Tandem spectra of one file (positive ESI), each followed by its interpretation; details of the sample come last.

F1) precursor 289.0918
89.060 100 C4H9O2+
145.050 58 C6H9O4+
120.089 33
119.086 19 C9H11+
217.071 9 C9H13O6+ (loss of C3H4O2)
133.102 5
Call: Best ion formula, uncertain: C12H17O8+. It comes off at 5.5 min.

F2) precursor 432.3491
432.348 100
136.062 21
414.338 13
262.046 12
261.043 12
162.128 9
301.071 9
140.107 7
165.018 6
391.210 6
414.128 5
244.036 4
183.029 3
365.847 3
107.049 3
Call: Best ion formula, uncertain: C27H46NO3+. It comes off at 5.8 min.

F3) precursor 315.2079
298.181 100 C19H24NO2+ (loss of NH3)
286.181 30 C18H24NO2+ (loss of CH3N)
144.081 19 C10H10N+
315.207 15 C19H27N2O2+ precursor
Call: Likely formula C19H26N2O2 ([M+H]+, ion C19H27N2O2+). It comes off at 6.0 min.
Candidates for C19H26N2O2 [M+H]+, with the chance of each: 0.17 O=C(O)CCCCCCCC1NCCc2c1[nH]c1ccccc21 (in silico); 0.83 not listed

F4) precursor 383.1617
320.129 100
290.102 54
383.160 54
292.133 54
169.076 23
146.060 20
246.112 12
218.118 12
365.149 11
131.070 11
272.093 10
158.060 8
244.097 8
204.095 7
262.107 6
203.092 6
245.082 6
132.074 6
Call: Low-mass fragments fit 131.070 C6H11O3+. Candidate ion formulas, none certain: C21H23N2O5+ (84% of fragment height). It comes off at 6.3 min.

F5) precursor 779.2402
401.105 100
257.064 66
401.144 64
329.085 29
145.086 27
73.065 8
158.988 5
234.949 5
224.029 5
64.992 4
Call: Low-mass fragments fit 145.086 C7H13O3+, 73.065 C4H9O+. It comes off at 6.9 min.

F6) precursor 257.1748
221.154 100 C14H21O2+ (loss of 2 H2O)
203.143 42 C14H19O+ (loss of 3 H2O)
257.175 26 C14H25O4+ precursor
175.148 25 C13H19+ (loss of CH6O4)
119.086 20 C9H11+
185.133 20 C14H17+ (loss of H8O4)
93.070 18 C7H9+
123.081 18 C8H11O+
137.096 15 C9H13O+
95.086 10 C7H11+
67.055 10 C5H7+
239.164 9 C14H23O3+ (loss of H2O)
81.070 9 C6H9+
121.102 8
161.133 8 C12H17+ (loss of C2H8O4)
193.159 6 C13H21O+ (loss of CH2O2 + H2O)
107.086 5 C8H11+
133.101 5
Call: Tentatively the lipid FA 14:2;O2 (C14H24O4, [M+H]+). It comes off at 7.1 min.

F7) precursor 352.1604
73.065 100 C4H9O+
89.060 60 C4H9O2+
145.050 58 C6H9O4+
119.071 36 C5H11O3+
163.097 28 C7H15O4+
191.091 28 C8H15O5+
117.091 25 C6H13O2+
91.039 23 C3H7O3+
217.072 23 C9H13O6+
245.103 23 C11H17O6+
145.086 20 C7H13O3+
91.076 16 C4H11O2+
217.108 14 C10H17O5+
117.054 11 C5H9O3+
135.065 11 C5H11O4+
163.060 10 C6H11O5+
173.081 9 C8H13O4+
263.112 6 C11H19O7+ (loss of C3H7NO2)
Call: Likely formula C14H22O9 ([M+NH4]+, ion C14H26NO9+). Likely class: Carboxylic acids and derivatives. It comes off at 7.2 min.
Candidates for C14H22O9 [M+NH4]+, with the chance of each: 0.28 CCOC(=O)C(C)OC(=O)C(C)OC(=O)C(C)OC(=O)C(C)O; 0.06 CCOC(C)C(=O)OC(C)C(=O)OC(C)C(=O)OC(C)C(=O)O (in silico); 0.66 not listed

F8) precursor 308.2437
173.117 100
141.091 96 C8H13O2+
95.086 74 C7H11+
159.102 54 C8H15O3+
123.081 25 C8H11O+
199.133 17
290.184 14
155.107 13 C9H15O2+
244.190 12 C13H26NO3+ (loss of C2H8O2)
74.097 10
81.070 8 C6H9+
149.097 8 C10H13O+
135.081 8 C9H11O+
71.050 7 C4H7O+
234.103 7
234.076 6
75.977 5
Call: Likely formula C15H30O5 ([M+NH4]+, ion C15H34NO5+). A better scan would help confirm this. It comes off at 7.5 min.
Candidates for C15H30O5 [M+NH4]+, with the chance of each: 0.36 C=CCOCC(C)OCC(C)OCC(C)OCC(C)O; 0.08 2-[2-[2-(2-prop-2-enoxypropoxy)propoxy]propoxy]propan-1-ol, C=CCOC(C)COC(C)COC(C)COC(C)CO; 0.03 CC1COC(C)COC(C)COC(C)COC(C)CO1 (in silico); 0.53 not listed

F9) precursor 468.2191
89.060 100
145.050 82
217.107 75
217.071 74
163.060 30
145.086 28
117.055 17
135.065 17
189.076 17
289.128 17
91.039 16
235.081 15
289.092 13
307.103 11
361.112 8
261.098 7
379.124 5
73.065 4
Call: Low-mass fragments fit 145.086 C7H13O3+, 145.050 C6H9O4+, 117.055 C5H9O3+, 91.039 C3H7O3+, 89.060 C4H9O2+. It comes off at 7.9 min.

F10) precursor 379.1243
89.060 100 C4H9O2+
145.050 73 C6H9O4+
91.039 65 C3H7O3+
135.065 48 C5H11O4+
117.055 46 C5H9O3+
217.071 44 C9H13O6+
163.061 40 C6H11O5+
189.075 21 C8H13O5+
63.045 10 C2H7O2+
235.083 9
141.822 8
105.943 6
283.982 6
57.034 6 C3H5O+
83.049 5 C5H7O+
70.934 5
54.085 5
Call: Best ion formula, uncertain: C15H23O11+. It comes off at 7.9 min.
Candidates for C15H22O11 [M+H]+, with the chance of each: 0.32 CC(O)C(=O)OC(C)C(=O)OC(C)C(=O)OC(C)C(=O)OC(C)C(=O)O; 0.68 not listed

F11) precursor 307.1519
307.152 100 C15H24NaO5+ precursor
289.181 43
121.065 17 C8H9O+
266.173 15
271.170 11
107.049 10 C7H7O+
147.081 9 C10H11O+
109.065 9 C7H9O+
119.086 9 C9H11+
93.070 9 C7H9+
83.049 8 C5H7O+
107.085 7 C8H11+
67.055 7 C5H7+
95.049 7 C6H7O+
159.081 7 C11H11O+
81.070 6 C6H9+
137.096 6 C9H13O+
125.096 6 C8H13O+
Call: Best ion formula, uncertain: C15H24NaO5+. Another ion of the same compound would help confirm this. It comes off at 8.0 min.

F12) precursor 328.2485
147.117 100 C11H15+
205.159 28
105.070 20 C8H9+
74.097 16 C4H12N+
95.049 15 C6H7O+
251.165 12 C15H23O3+ (loss of C3H11NO)
96.053 12
95.086 10 C7H11+
292.198 10
81.070 9 C6H9+
274.189 9
83.050 9 C5H7O+
107.086 8 C8H11+
119.086 7 C9H11+
121.101 6
99.102 6
121.065 6 C8H9O+
54.032 4
Call: Best ion formula, uncertain: C18H34NO4+. It comes off at 8.5 min.

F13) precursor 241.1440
81.070 100 C6H9+
81.034 77 C5H5O+
187.112 74 C13H15O+ (loss of 3 H2O)
107.049 67 C7H7O+
123.081 60 C8H11O+
135.117 59
95.086 56 C7H11+
93.070 54 C7H9+
159.117 53 C12H15+ (loss of CH6O4)
177.128 49 C12H17O+ (loss of CH2O2 + H2O)
67.055 48 C5H7+
145.065 41 C10H9O+ (loss of C3H12O3)
195.138 40 C12H19O2+ (loss of CH2O2)
223.134 40 C13H19O3+ (loss of H2O)
149.133 38 C11H17+ (loss of C2H4O4)
169.102 29 C13H13+ (loss of H8O4)
241.143 29 C13H21O4+ precursor
79.054 23 C6H7+
Call: Tentatively the lipid FA 13:3;O2 (C13H20O4, [M+H]+). It comes off at 8.6 min.

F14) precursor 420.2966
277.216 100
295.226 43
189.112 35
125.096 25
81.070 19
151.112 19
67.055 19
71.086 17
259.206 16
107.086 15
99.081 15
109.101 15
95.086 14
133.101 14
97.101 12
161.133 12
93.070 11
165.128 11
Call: Candidate ion formulas, none certain: C21H42NO7+ (100% of fragment height). Under C21H42NO7+: fragments: 295.226 C18H31O3+, 277.216 C18H29O2+, 259.206 C18H27O+, 189.112 C9H17O4+, 165.128 C11H17O+, 161.133 C12H17+, 151.112 C10H15O+, 125.096 C8H13O+, 109.101 C8H13+, 107.086 C8H11+, 99.081 C6H11O+, 97.101 C7H13+, 95.086 C7H11+, 93.070 C7H9+, 81.070 C6H9+, 71.086 C5H11+, 67.055 C5H7+. It comes off at 8.7 min.

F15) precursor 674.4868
157.123 100 C9H17O2+
293.212 73 C18H29O3+
311.222 69 C18H31O4+
173.117 31 C9H17O3+
139.112 25 C9H15O+
155.107 23 C9H15O2+
109.101 13 C8H13+
71.086 10 C5H11+
99.081 8 C6H11O+
195.138 8 C12H19O2+
211.133 7 C12H19O3+
275.201 7 C18H27O2+
67.055 6 C5H7+
151.112 6 C10H15O+
69.071 6 C5H9+
177.128 5 C12H17O+
121.101 5
329.233 4 C18H33O5+
Call: Best ion formula, uncertain: C36H68NO10+. It comes off at 8.7 min.

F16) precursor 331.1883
331.188 100 C18H28NaO4+ precursor
95.086 17 C7H11+
81.070 12 C6H9+
133.101 8
93.070 7 C7H9+
67.055 7 C5H7+
85.102 6 C6H13+
139.111 6 C9H15O+
91.055 6 C7H7+
147.118 6 C11H15+
173.133 6 C13H17+
55.055 5 C4H7+
277.218 5
109.101 5 C8H13+
57.070 5 C4H9+
121.101 5
275.202 5
69.070 5 C5H9+
Call: Likely formula C18H28O4 ([M+Na]+, ion C18H28NaO4+). It comes off at 9.3 min.
Candidates for C18H28O4 [M+Na]+, with the chance of each: 0.22 5-O-Methylembelin, CCCCCCCCCCCC1=C(O)C(=O)C=C(OC)C1=O; 0.78 not listed

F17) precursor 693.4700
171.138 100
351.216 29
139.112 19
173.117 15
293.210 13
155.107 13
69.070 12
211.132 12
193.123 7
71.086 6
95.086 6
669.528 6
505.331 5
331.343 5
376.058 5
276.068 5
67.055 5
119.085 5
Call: Low-mass fragments fit 173.117 C9H17O3+, 171.138 C10H19O2+, 155.107 C9H15O2+, 139.112 C9H15O+, 95.086 C7H11+, 71.086 C5H11+, 69.070 C5H9+. It comes off at 10.0 min.

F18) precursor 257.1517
257.151 100 C15H22NaO2+ precursor
95.086 20 C7H11+
109.101 16 C8H13+
81.070 11 C6H9+
203.180 10
179.180 9
83.086 8 C6H11+
147.117 8 C11H15+
67.055 8 C5H7+
107.086 7 C8H11+
239.180 7
133.101 7
121.102 7
97.102 7 C7H13+
69.070 7 C5H9+
119.085 6 C9H11+
123.117 5 C9H15+
145.101 5 C11H13+
Call: Best ion formula, uncertain: C15H22NaO2+. It comes off at 10.5 min.

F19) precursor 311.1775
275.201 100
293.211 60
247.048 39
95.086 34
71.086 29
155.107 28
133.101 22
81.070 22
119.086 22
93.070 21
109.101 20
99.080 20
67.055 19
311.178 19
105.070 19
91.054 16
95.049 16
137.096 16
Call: Precursor loses HCl to 275.201. Low-mass fragments fit 155.107 C9H15O2+, 137.096 C9H13O+, 119.086 C9H11+, 109.101 C8H13+, 105.070 C8H9+, 99.080 C6H11O+, 95.086 C7H11+, 95.049 C6H7O+, 93.070 C7H9+, 91.054 C7H7+, 81.070 C6H9+, 71.086 C5H11+, 67.055 C5H7+. It comes off at 10.6 min.

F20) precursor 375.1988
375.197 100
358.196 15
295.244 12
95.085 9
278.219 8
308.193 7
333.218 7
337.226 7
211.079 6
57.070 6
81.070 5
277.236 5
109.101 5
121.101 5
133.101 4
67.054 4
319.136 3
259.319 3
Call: Precursor loses C4H8 to 319.136. Low-mass fragments fit 109.101 C8H13+, 95.085 C7H11+, 81.070 C6H9+, 67.054 C5H7+, 57.070 C4H9+. It comes off at 10.6 min.

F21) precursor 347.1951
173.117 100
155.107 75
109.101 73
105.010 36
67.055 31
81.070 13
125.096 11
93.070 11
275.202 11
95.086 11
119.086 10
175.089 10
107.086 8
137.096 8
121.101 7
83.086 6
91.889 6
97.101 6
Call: Low-mass fragments fit 173.117 C9H17O3+, 155.107 C9H15O2+, 137.096 C9H13O+, 125.096 C8H13O+, 119.086 C9H11+, 109.101 C8H13+, 107.086 C8H11+, 97.101 C7H13+, 95.086 C7H11+, 93.070 C7H9+, 83.086 C6H11+, 81.070 C6H9+, 67.055 C5H7+. It comes off at 10.8 min.

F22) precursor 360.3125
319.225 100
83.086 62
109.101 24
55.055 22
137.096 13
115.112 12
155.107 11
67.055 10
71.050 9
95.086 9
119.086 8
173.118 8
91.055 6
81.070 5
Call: Low-mass fragments fit 173.118 C9H17O3+, 155.107 C9H15O2+, 137.096 C9H13O+, 119.086 C9H11+, 115.112 C7H15O+, 109.101 C8H13+, 95.086 C7H11+, 91.055 C7H7+, 83.086 C6H11+, 71.050 C4H7O+, 67.055 C5H7+, 55.055 C4H7+. It comes off at 11.3 min.

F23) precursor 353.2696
353.267 100 C21H37O4+ precursor
261.222 84 C18H29O+ (loss of C3H8O3)
81.070 62 C6H9+
95.086 61 C7H11+
243.211 43 C18H27+
135.117 41
121.101 39
67.055 37 C5H7+
107.086 35 C8H11+
93.070 32 C7H9+
149.133 27 C11H17+
109.101 27 C8H13+
173.133 23 C13H17+
163.149 17 C12H19+
147.117 17 C11H15+
79.054 16 C6H7+
145.101 15 C11H13+
335.258 14 C21H35O3+ (loss of H2O)
Call: Tentatively the lipid MG 18:3 (C21H36O4, [M+H]+). It comes off at 11.4 min.

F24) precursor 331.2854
275.201 100
71.086 65 C5H11+
81.070 55 C6H9+
95.086 51 C7H11+
83.086 45 C6H11+
69.070 40 C5H9+
133.102 39
147.117 38 C11H15+
105.070 37 C8H9+
119.086 32 C9H11+
99.081 31 C6H11O+
313.173 31
97.101 30 C7H13+
67.055 29 C5H7+
57.070 28 C4H9+
93.070 28 C7H9+
109.101 27 C8H13+
55.055 25 C4H7+
Call: Best ion formula, uncertain: C19H39O4+. Another ion of the same compound would help confirm this. It comes off at 11.4 min.

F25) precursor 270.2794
270.279 100 C17H36NO+ precursor
158.154 27 C9H20NO+
71.086 18 C5H11+
60.045 12 C2H6NO+
57.071 11 C4H9+
71.090 3
Call: Likely formula C17H35NO ([M+H]+, ion C17H36NO+). It comes off at 11.9 min.
Candidates for C17H35NO [M+H]+, with the chance of each: 0.22 7-methyl-N-octyloctanamide, CCCCCCCCNC(=O)CCCCCC(C)C; 0.10 N-octylnonanamide, CCCCCCCCNC(=O)CCCCCCCC; 0.09 Capsi-amide, CC(=O)NCCCCCCCCCCCCC(C)C; 0.59 not listed

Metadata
Mass spectrometer: Q Exactive
Material: Pickles
Method: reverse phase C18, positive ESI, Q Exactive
Extract: methanol-water 1:1
Dataset: Burger ingredients common human diet
